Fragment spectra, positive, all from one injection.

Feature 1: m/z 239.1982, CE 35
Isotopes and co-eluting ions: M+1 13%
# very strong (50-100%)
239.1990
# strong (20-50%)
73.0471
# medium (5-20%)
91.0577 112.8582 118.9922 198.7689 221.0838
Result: Likely siloxane background ion. A better scan would help confirm this. Elutes at 13.7 min.

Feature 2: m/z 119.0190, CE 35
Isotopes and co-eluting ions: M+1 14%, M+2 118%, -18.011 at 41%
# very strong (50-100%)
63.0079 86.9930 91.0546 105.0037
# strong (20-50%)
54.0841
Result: Reads as magnesium adduct ion (MgC2H7O4+). A better scan would help confirm this. Elutes at 13.7 min.

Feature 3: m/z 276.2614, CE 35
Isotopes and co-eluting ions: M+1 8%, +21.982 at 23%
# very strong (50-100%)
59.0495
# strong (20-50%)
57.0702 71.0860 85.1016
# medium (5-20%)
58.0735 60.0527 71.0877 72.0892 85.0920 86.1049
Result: Ion C16H35O3+, likely [M+H]+ of C16H34O3; structure open. What was isolated is the M+1 isotope of that ion. Elutes at 13.7 min.

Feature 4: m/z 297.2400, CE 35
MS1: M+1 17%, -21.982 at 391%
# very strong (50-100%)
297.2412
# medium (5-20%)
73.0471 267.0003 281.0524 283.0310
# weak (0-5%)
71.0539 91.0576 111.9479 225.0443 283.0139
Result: Ion formula C16H34NaO3+; adduct and structure open. This ion alone may not settle the call. Elutes at 13.7 min.

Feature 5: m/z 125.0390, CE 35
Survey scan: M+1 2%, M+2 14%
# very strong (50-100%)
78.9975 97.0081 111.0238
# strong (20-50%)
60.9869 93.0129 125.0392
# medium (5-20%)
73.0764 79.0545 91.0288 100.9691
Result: Reads as aluminium adduct ion (AlC2H10O4+). Elutes at 13.7 min.

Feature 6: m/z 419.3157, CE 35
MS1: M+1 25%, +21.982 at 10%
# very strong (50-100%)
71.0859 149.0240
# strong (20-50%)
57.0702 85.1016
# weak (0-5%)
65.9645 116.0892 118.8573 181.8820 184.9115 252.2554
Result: Formula candidates: C26H43O4+ (66% of fragment height). Top candidate: [M+H]+ of C26H42O4. Under C26H43O4+: fragments: 149.0240 C8H5O3+, 85.1016 C6H13+, 71.0859 C5H11+, 57.0702 C4H9+. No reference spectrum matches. Elutes at 13.7 min.

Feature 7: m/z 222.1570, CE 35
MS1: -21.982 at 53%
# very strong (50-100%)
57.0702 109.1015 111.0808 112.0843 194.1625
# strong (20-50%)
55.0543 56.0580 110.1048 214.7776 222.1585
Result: Ion C14H21O2+, likely [M+H]+ of C14H20O2; structure open. What was isolated is the M+1 isotope of that ion. Elutes at 13.7 min.

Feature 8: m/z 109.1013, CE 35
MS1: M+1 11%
# very strong (50-100%)
67.0545 [C5H7+ (C3H6 lost)] 78.0805 109.1018 [C8H13+ (precursor)]
Result: Ion formula C8H13+; adduct and structure open. A better scan would help confirm this. Elutes at 13.7 min.

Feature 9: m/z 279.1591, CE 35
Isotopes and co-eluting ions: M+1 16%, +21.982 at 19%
# very strong (50-100%)
149.0239 [C8H5O3+]
# medium (5-20%)
57.0703 [C4H9+] 121.0288 [C7H5O2+]
# weak (0-5%)
59.0494 [C3H7O+] 104.0548 162.1363 167.2058 201.0462 219.0574 238.9132
Result: [M+H]+ of C16H22O4; probably Dibutyl phthalate, CCCCOC(=O)c1ccccc1C(=O)OCCCC or a near isomer. Class: Benzene and substituted derivatives. Elutes at 13.7 min.
Ranked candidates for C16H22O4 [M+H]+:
- Dibutyl phthalate, CCCCOC(=O)c1ccccc1C(=O)OCCCC (82%)
- Diisobutyl phthalate, CC(C)COC(=O)c1ccccc1C(=O)OCC(C)C (6%)
- none of these (12%)

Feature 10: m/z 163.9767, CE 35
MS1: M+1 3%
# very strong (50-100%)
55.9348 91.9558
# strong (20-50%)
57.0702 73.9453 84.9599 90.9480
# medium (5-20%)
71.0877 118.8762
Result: Likely inorganic or metal-containing ion. Elutes at 13.7 min.

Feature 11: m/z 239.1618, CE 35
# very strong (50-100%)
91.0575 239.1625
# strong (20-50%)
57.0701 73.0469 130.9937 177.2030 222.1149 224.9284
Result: Likely siloxane background ion. A better scan would help confirm this. The spectrum may be mixed. Elutes at 13.7 min.

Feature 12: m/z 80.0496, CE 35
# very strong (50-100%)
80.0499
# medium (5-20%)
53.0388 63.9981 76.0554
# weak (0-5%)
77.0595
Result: Ion formula C5H6N+; adduct and structure open. Elutes at 13.7 min.

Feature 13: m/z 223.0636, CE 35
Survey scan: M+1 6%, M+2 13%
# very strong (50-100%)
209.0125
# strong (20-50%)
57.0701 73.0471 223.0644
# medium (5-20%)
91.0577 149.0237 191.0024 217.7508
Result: Likely metal adduct ion. Elutes at 13.7 min.

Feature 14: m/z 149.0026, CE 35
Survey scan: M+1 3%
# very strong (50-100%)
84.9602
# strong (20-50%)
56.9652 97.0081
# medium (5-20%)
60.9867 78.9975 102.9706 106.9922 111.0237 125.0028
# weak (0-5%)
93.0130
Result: Reads as calcium adduct ion (CaC5H5N2O+). Elutes at 13.7 min.

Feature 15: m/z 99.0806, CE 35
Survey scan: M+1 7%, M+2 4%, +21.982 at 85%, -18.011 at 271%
# very strong (50-100%)
79.0545 81.0703 [C6H9+ (H2O lost)]
# strong (20-50%)
55.0545 [C4H7+ (C2H4O lost)] 99.0808 [C6H11O+ (precursor)]
Result: Ion C6H11O+, likely [M+H]+ of C6H10O; structure open. Elutes at 13.7 min.
Ranked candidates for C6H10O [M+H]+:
- Cyclohexanone, O=C1CCCCC1 (13%)
- 3-methylcyclopentanone, CC1CCC(=O)C1 (8%)
- 4-hexen-3-one, CC=CC(=O)CC (7%)
- none of these (72%)

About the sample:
Source: Vibrio cholerae
Instrument: Thermo Fusion Orbitrap
Study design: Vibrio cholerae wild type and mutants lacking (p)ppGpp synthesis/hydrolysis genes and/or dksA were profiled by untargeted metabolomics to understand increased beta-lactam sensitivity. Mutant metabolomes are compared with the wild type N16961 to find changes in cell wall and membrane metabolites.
Material: bacterial cells
Strain: N16961 background
Method: rp pos
Run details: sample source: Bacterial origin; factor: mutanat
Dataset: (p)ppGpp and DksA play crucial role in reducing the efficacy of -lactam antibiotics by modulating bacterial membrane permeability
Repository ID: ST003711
